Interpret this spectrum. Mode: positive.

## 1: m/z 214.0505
• 214.0509 — 100 precursor
• 144.9775 — 87
• 70.0651 — 58 C4H8N+
• 86.0963 — 43 C5H12N+
• 118.9625 — 39
• 72.0806 — 35 C4H10N+
• 95.0854 — 32 C7H11+
• 61.0105 — 26 C2H5S+
• 67.0542 — 25 C5H7+
• 190.9841 — 24
• 81.0697 — 24 C6H9+
• 172.9735 — 23
• 84.0442 — 22 C4H6NO+
• 116.0704 — 19 C5H10NO2+ (loss of C2H3NaOS)
• 116.9657 — 19
• 57.0701 — 18 C4H9+
• 168.0652 — 18
• 84.0807 — 18 C5H10N+
• 172.9431 — 18
• 98.0600 — 17 C5H8NO+
• 126.0548 — 17 C6H8NO2+ (loss of CH5NaOS)
• 160.9479 — 17
• 74.0599 — 16 C3H8NO+
• 56.9650 — 16
• 69.0698 — 15 C5H9+
• 196.1332 — 15
• 55.0544 — 15 C4H7+
• 71.0685 — 14
What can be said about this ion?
The ion is C7H13NNaO3S+. Another ion of the same compound would help confirm this. Confidence 0.95. tR 1.5 min.

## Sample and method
Species: Mus musculus
Instrument: Q Exactive
Study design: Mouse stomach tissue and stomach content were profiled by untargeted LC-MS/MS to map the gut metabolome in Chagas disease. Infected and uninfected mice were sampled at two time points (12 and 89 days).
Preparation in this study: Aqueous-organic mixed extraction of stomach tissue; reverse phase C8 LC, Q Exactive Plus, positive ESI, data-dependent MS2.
Stomach position: right
Method: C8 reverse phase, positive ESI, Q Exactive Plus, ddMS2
Material: stomach tissue
Health: Chagas disease (infected)
Time: 12 days
Study: Mice GIMap Stomach Positive
Accession: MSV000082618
